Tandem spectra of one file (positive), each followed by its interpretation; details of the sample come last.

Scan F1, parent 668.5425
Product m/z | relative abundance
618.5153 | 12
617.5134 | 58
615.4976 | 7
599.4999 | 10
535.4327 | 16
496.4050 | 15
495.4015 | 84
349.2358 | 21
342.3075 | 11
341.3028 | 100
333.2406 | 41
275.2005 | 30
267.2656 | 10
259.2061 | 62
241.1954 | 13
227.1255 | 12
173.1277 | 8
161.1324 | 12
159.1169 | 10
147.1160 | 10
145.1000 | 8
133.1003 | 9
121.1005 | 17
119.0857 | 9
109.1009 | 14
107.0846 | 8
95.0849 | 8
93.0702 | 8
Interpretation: Ion formula probably C39H74NO7+. It comes off at 1036 s.
Peak formulas, by exact mass: 93.0702 = C7H9+; 95.0849 = C7H11+; 107.0846 = C8H11+; 109.1009 = C8H13+; 119.0857 = C9H11+; 241.1954 = C18H25+; 259.2061 = C18H27O+; 275.2005 = C18H27O2+; 333.2406 = C21H33O3+; 341.3028 = C21H41O3+; 349.2358 = C21H33O4+; 495.4015 = C30H55O5+; 535.4327 = C33H59O5+; 615.4976 = C39H67O5+ (loss of 2 H2O + NH3)

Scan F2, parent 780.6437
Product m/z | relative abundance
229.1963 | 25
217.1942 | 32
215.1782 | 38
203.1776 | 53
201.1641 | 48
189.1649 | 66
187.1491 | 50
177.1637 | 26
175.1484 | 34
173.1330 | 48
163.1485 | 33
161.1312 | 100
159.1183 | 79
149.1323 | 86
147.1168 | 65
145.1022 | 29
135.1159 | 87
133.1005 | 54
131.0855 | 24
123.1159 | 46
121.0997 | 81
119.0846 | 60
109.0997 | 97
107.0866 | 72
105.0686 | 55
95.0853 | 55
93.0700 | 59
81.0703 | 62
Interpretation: C50H86NO5+; most likely C50H82O5 as [M+NH4]+. No structure assigned. This scan alone may not settle the call. (p = 0.76). It comes off at 1037 s.
Peak formulas, by exact mass: 81.0703 = C6H9+; 93.0700 = C7H9+; 95.0853 = C7H11+; 105.0686 = C8H9+; 119.0846 = C9H11+; 123.1159 = C9H15+; 131.0855 = C10H11+; 149.1323 = C11H17+; 163.1485 = C12H19+; 173.1330 = C13H17+; 175.1484 = C13H19+; 177.1637 = C13H21+; 201.1641 = C15H21+; 203.1776 = C15H23+; 215.1782 = C16H23+; 217.1942 = C16H25+

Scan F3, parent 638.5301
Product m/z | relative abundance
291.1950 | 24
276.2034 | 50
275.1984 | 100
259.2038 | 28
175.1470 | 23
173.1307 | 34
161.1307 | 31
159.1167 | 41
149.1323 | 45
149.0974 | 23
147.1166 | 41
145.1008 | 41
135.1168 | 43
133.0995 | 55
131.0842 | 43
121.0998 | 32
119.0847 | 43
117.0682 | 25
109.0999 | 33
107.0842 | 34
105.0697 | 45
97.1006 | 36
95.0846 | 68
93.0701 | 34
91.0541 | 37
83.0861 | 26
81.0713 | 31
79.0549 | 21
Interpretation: Ion formula probably C38H72NO6+. It comes off at 1038 s.
Peak formulas, by exact mass: 79.0549 = C6H7+; 83.0861 = C6H11+; 91.0541 = C7H7+; 93.0701 = C7H9+; 95.0846 = C7H11+; 97.1006 = C7H13+; 105.0697 = C8H9+; 107.0842 = C8H11+; 109.0999 = C8H13+; 119.0847 = C9H11+; 131.0842 = C10H11+; 149.1323 = C11H17+; 175.1470 = C13H19+; 259.2038 = C18H27O+; 275.1984 = C18H27O2+; 291.1950 = C18H27O3+

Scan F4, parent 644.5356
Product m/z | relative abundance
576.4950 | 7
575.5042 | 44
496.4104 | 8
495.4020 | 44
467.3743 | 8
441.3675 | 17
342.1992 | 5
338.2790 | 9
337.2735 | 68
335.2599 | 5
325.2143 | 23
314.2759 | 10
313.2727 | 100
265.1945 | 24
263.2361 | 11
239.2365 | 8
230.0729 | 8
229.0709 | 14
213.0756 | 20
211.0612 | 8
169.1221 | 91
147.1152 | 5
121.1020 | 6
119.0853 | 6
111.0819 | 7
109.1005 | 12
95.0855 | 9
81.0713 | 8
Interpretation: Ion formula probably C42H71NNaO2+. This ion alone may not settle the call. (p = 0.54). It comes off at 1040 s.
Peak formulas, by exact mass: 95.0855 = C7H11+; 109.1005 = C8H13+; 119.0853 = C9H11+; 169.1221 = C10H17O2+; 213.0756 = C11H12NNaO2+•; 239.2365 = C16H31O+; 263.2361 = C18H31O+; 265.1945 = C20H25+; 441.3675 = C28H50NaO2+; 495.4020 = C31H54NNaO2+•

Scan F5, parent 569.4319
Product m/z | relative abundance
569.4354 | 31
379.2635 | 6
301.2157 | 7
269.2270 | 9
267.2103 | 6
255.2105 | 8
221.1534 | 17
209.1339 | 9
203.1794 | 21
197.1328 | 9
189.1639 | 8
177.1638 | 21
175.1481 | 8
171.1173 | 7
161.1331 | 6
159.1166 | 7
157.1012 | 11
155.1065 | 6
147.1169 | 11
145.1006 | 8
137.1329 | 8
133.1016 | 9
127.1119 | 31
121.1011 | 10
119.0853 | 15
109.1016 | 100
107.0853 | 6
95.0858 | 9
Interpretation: C40H57O2+; most likely C40H56O2 as [M+H]+. No structure assigned. Likely class: Prenol lipids. (p = 0.90). It comes off at 1041 s.
Candidates for C40H56O2 [M+H]+, with the chance of each: 30% Zeaxanthin, CC(C=CC=C(C)C=CC1=C(C)CC(O)CC1(C)C)=CC=CC=C(C)C=CC=C(C)C=CC1=C(C)CC(O)CC1(C)C; 5% CC(C=CC=C(C)C=CC1=C(C)CCCC1(C)C)=CC=CC=C(C)C=CC=C(C)C1=CC2C(C)(C)CC(O)CC2(C)O1; 4% Cryptocapsin, CC(C=CC=C(C)C=CC(=O)C1(C)CC(O)CC1(C)C)=CC=CC=C(C)C=CC=C(C)C=CC1=C(C)CCCC1(C)C; 61% other
Peak formulas, by exact mass: 95.0858 = C7H11+; 107.0853 = C8H11+; 109.1016 = C8H13+; 119.0853 = C9H11+; 127.1119 = C8H15O+; 137.1329 = C10H17+; 155.1065 = C9H15O2+; 157.1012 = C12H13+; 171.1173 = C13H15+; 175.1481 = C13H19+; 177.1638 = C13H21+; 189.1639 = C14H21+; 197.1328 = C15H17+; 203.1794 = C15H23+; 221.1534 = C14H21O2+; 255.2105 = C19H27+; 267.2103 = C20H27+; 269.2270 = C20H29+; 301.2157 = C20H29O2+; 379.2635 = C26H35O2+; 569.4354 = C40H57O2+ (precursor)

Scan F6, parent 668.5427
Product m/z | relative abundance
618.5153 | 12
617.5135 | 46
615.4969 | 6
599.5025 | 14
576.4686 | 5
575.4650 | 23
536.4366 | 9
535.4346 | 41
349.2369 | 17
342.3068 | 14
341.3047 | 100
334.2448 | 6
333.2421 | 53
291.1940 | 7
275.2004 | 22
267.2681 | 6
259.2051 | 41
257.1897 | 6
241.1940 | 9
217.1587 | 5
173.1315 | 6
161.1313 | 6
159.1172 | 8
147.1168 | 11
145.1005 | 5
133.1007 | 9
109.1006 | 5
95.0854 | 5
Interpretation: Ion formula probably C39H74NO7+. It comes off at 1042 s.
Peak formulas, by exact mass: 95.0854 = C7H11+; 109.1006 = C8H13+; 173.1315 = C13H17+; 217.1587 = C15H21O+; 241.1940 = C18H25+; 257.1897 = C18H25O+; 259.2051 = C18H27O+; 267.2681 = C18H35O+; 275.2004 = C18H27O2+; 291.1940 = C18H27O3+; 333.2421 = C21H33O3+; 341.3047 = C21H41O3+; 349.2369 = C21H33O4+; 535.4346 = C33H59O5+; 575.4650 = C36H63O5+ (loss of C3H11NO2); 615.4969 = C39H67O5+ (loss of 2 H2O + NH3)

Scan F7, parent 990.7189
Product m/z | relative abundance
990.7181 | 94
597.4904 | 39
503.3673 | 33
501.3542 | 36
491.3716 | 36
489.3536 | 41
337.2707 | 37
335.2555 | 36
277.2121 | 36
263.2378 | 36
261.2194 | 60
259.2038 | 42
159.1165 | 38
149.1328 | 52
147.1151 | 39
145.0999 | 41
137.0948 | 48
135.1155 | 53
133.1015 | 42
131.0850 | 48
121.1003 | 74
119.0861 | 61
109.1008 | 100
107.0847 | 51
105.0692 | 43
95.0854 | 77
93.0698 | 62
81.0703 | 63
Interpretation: Ion formula probably C57H100NO12+. (p = 0.66). It comes off at 1044 s.
Peak formulas, by exact mass: 81.0703 = C6H9+; 93.0698 = C7H9+; 95.0854 = C7H11+; 105.0692 = C8H9+; 107.0847 = C8H11+; 109.1008 = C8H13+; 119.0861 = C9H11+; 131.0850 = C10H11+; 137.0948 = C9H13O+; 149.1328 = C11H17+; 259.2038 = C18H27O+; 261.2194 = C18H29O+; 263.2378 = C18H31O+; 335.2555 = C21H35O3+; 337.2707 = C21H37O3+; 489.3536 = C30H49O5+; 491.3716 = C30H51O5+; 501.3542 = C31H49O5+; 503.3673 = C38H47+; 990.7181 = C57H100NO12+ (precursor)

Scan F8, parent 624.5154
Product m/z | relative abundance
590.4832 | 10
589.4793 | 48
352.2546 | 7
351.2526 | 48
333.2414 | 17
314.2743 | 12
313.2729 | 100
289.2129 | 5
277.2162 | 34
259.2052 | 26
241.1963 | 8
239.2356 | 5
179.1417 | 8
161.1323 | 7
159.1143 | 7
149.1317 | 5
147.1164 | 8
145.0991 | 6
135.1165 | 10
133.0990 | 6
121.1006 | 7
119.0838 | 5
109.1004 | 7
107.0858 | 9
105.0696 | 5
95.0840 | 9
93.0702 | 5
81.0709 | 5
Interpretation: C37H70NO6+; most likely C37H66O6 as [M+NH4]+. No structure assigned. Likely class: Glycerolipids. (p = 0.97). It comes off at 1045 s.
Peak formulas, by exact mass: 93.0702 = C7H9+; 105.0696 = C8H9+; 107.0858 = C8H11+; 109.1004 = C8H13+; 149.1317 = C11H17+; 179.1417 = C12H19O+; 239.2356 = C16H31O+; 259.2052 = C18H27O+; 277.2162 = C18H29O2+; 313.2729 = C19H37O3+; 333.2414 = C21H33O3+; 351.2526 = C21H35O4+; 589.4793 = C37H65O5+ (loss of H2O + NH3)

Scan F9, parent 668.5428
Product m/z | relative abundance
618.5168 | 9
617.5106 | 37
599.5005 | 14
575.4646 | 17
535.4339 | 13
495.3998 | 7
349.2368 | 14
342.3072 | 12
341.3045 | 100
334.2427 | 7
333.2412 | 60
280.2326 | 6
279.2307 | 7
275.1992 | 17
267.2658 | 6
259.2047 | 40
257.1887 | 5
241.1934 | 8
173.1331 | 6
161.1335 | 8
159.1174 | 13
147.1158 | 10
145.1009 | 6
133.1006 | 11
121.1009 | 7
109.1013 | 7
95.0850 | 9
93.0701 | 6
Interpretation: Ion formula probably C39H74NO7+. It comes off at 1045 s.
Peak formulas, by exact mass: 93.0701 = C7H9+; 95.0850 = C7H11+; 109.1013 = C8H13+; 241.1934 = C18H25+; 257.1887 = C18H25O+; 259.2047 = C18H27O+; 267.2658 = C18H35O+; 275.1992 = C18H27O2+; 279.2307 = C18H31O2+; 333.2412 = C21H33O3+; 341.3045 = C21H41O3+; 349.2368 = C21H33O4+; 535.4339 = C33H59O5+; 575.4646 = C36H63O5+ (loss of C3H11NO2)

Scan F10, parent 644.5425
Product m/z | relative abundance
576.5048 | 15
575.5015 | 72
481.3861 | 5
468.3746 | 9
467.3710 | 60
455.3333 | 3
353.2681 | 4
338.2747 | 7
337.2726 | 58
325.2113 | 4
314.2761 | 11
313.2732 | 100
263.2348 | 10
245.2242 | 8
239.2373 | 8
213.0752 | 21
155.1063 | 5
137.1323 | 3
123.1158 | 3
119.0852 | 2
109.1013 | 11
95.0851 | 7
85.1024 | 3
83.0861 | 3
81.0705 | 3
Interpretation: Ion formula probably C37H74NO7+. It comes off at 1046 s.
Peak formulas, by exact mass: 95.0851 = C7H11+; 109.1013 = C8H13+; 155.1063 = C9H15O2+; 213.0752 = C10H13O5+; 239.2373 = C16H31O+; 245.2242 = C18H29+; 263.2348 = C18H31O+; 313.2732 = C19H37O3+; 337.2726 = C21H37O3+

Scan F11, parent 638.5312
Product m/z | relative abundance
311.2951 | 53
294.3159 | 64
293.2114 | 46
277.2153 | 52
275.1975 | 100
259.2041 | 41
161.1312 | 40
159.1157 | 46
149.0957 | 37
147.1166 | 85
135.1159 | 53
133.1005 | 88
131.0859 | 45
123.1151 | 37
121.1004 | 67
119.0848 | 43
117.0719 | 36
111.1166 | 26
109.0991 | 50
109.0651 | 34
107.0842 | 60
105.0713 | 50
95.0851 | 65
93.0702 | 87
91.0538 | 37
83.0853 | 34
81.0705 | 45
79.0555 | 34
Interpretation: The ion is C38H72NO6+. Likely class: Glycerolipids. (p = 0.94). It comes off at 1046 s.
Peak formulas, by exact mass: 81.0705 = C6H9+; 83.0853 = C6H11+; 91.0538 = C7H7+; 93.0702 = C7H9+; 95.0851 = C7H11+; 109.0651 = C7H9O+; 111.1166 = C8H15+; 119.0848 = C9H11+; 131.0859 = C10H11+; 149.0957 = C10H13O+; 259.2041 = C18H27O+; 277.2153 = C18H29O2+; 293.2114 = C18H29O3+; 294.3159 = C20H40N+; 311.2951 = C20H39O2+

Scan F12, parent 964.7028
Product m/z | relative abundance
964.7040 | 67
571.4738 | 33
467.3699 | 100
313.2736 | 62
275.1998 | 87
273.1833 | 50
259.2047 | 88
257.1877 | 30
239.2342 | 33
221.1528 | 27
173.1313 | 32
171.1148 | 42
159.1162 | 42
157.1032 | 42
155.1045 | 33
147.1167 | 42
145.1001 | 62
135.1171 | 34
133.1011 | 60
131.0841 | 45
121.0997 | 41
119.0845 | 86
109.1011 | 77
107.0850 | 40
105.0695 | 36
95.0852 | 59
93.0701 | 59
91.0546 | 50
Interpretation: By mass alone: 173.1313 C13H17+, 119.0845 C9H11+, 109.1011 C8H13+, 107.0850 C8H11+, 105.0695 C8H9+, 95.0852 C7H11+, 93.0701 C7H9+, 91.0546 C7H7+. It comes off at 1046 s.

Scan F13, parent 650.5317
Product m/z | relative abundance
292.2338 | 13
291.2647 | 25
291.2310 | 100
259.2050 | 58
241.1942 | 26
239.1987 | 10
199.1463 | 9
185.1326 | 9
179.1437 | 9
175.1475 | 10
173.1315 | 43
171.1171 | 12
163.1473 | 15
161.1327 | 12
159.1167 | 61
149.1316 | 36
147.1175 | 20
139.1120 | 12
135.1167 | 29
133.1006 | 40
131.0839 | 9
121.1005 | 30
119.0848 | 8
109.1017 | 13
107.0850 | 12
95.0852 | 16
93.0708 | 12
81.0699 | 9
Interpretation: C39H72NO6+; most likely C39H68O6 as [M+NH4]+. No structure assigned. (p = 0.81). It comes off at 1048 s.
Peak formulas, by exact mass: 81.0699 = C6H9+; 95.0852 = C7H11+; 107.0850 = C8H11+; 109.1017 = C8H13+; 119.0848 = C9H11+; 139.1120 = C9H15O+; 149.1316 = C11H17+; 163.1473 = C12H19+; 171.1171 = C13H15+; 173.1315 = C13H17+; 175.1475 = C13H19+; 185.1326 = C14H17+; 199.1463 = C15H19+; 239.1987 = C15H27O2+; 241.1942 = C18H25+; 259.2050 = C18H27O+; 291.2310 = C19H31O2+

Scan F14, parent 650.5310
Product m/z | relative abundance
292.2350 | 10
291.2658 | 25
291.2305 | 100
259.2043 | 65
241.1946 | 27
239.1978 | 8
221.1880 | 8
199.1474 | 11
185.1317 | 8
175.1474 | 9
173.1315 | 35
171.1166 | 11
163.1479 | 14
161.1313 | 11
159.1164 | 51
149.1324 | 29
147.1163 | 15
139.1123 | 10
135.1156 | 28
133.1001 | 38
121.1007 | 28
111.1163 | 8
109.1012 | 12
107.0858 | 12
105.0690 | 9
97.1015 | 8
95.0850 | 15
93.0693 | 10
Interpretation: C39H72NO6+; most likely C39H68O6 as [M+NH4]+. No structure assigned. (p = 0.81). It comes off at 1048 s.
Peak formulas, by exact mass: 93.0693 = C7H9+; 95.0850 = C7H11+; 97.1015 = C7H13+; 105.0690 = C8H9+; 107.0858 = C8H11+; 109.1012 = C8H13+; 111.1163 = C8H15+; 139.1123 = C9H15O+; 149.1324 = C11H17+; 163.1479 = C12H19+; 171.1166 = C13H15+; 173.1315 = C13H17+; 175.1474 = C13H19+; 185.1317 = C14H17+; 199.1474 = C15H19+; 241.1946 = C18H25+; 259.2043 = C18H27O+; 291.2305 = C19H31O2+; 291.2658 = C20H35O+

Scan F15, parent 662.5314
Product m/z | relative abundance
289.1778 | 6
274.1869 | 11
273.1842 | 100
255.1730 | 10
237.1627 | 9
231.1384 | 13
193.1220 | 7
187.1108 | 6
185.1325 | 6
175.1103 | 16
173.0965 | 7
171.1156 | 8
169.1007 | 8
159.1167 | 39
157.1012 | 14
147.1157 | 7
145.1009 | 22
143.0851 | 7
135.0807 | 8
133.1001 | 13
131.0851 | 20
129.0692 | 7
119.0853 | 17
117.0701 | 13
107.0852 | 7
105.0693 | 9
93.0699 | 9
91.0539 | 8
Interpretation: Candidate ion formulas, none certain: C40H72NO6+ (score 0.76, explains 96%). Assuming C40H72NO6+: assigned ions: 289.1778 C18H25O3+, 273.1842 C18H25O2+, 255.1730 C18H23O+, 237.1627 C18H21+, 231.1384 C15H19O2+, 193.1220 C12H17O2+, 187.1108 C13H15O+, 185.1325 C14H17+, 175.1103 C12H15O+, 173.0965 C12H13O+, 171.1156 C13H15+, 169.1007 C13H13+, 157.1012 C12H13+, 143.0851 C11H11+, 135.0807 C9H11O+, 131.0851 C10H11+, 129.0692 C10H9+, 119.0853 C9H11+, 117.0701 C9H9+, 107.0852 C8H11+, 105.0693 C8H9+, 93.0699 C7H9+, 91.0539 C7H7+. It comes off at 1051 s.

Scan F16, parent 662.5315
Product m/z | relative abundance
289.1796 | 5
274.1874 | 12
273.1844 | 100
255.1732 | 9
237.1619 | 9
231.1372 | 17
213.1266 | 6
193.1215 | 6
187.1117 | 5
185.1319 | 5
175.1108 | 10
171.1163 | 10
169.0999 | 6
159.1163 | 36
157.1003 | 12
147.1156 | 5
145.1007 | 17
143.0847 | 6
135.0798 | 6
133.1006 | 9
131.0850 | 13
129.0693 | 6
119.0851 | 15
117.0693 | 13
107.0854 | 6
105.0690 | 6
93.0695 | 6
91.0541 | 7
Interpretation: Candidate ion formulas, none certain: C40H72NO6+ (score 0.73, explains 95%). Assuming C40H72NO6+: peaks explained: 289.1796 C18H25O3+, 273.1844 C18H25O2+, 255.1732 C18H23O+, 237.1619 C18H21+, 231.1372 C15H19O2+, 213.1266 C15H17O+, 193.1215 C12H17O2+, 187.1117 C13H15O+, 185.1319 C14H17+, 175.1108 C12H15O+, 171.1163 C13H15+, 169.0999 C13H13+, 157.1003 C12H13+, 143.0847 C11H11+, 135.0798 C9H11O+, 131.0850 C10H11+, 129.0693 C10H9+, 119.0851 C9H11+, 117.0693 C9H9+, 107.0854 C8H11+, 105.0690 C8H9+, 93.0695 C7H9+, 91.0541 C7H7+. It comes off at 1053 s.

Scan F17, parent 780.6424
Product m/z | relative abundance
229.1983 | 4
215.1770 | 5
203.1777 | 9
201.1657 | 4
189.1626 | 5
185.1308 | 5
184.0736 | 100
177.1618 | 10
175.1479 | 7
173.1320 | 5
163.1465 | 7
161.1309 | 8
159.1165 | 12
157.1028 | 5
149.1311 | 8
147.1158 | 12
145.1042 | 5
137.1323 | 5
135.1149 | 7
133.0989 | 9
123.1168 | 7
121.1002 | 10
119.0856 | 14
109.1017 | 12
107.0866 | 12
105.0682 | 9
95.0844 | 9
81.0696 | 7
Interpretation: By mass alone: 123.1168 C9H15+, 119.0856 C9H11+, 109.1017 C8H13+, 95.0844 C7H11+, 81.0696 C6H9+. It comes off at 1053 s.

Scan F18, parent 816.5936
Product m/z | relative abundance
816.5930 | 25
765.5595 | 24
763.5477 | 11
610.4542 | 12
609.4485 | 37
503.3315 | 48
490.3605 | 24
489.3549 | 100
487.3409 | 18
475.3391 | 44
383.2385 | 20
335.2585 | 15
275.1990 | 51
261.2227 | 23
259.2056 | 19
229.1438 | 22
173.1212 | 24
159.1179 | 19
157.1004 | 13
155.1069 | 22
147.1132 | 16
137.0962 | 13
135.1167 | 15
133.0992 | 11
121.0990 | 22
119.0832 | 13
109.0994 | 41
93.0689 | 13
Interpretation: By mass alone: 157.1004 C12H13+, 155.1069 C9H15O2+, 137.0962 C9H13O+, 93.0689 C7H9+. It comes off at 1061 s.

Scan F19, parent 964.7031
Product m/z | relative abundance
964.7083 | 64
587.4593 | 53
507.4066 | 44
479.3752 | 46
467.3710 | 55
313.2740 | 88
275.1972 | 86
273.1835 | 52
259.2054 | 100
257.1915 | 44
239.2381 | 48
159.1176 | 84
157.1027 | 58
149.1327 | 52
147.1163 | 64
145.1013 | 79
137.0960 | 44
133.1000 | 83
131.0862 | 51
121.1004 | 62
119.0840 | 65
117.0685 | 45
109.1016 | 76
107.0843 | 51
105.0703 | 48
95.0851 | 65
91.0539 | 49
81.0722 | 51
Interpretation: By mass alone: 149.1327 C11H17+, 137.0960 C9H13O+, 109.1016 C8H13+, 105.0703 C8H9+, 95.0851 C7H11+, 91.0539 C7H7+. It comes off at 1062 s.

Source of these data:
Source given for the study: eudicotyledons
Instrument: Maxis II q-TOF
Preparation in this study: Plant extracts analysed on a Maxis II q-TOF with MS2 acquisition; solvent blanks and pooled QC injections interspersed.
Dataset: Various plant parts
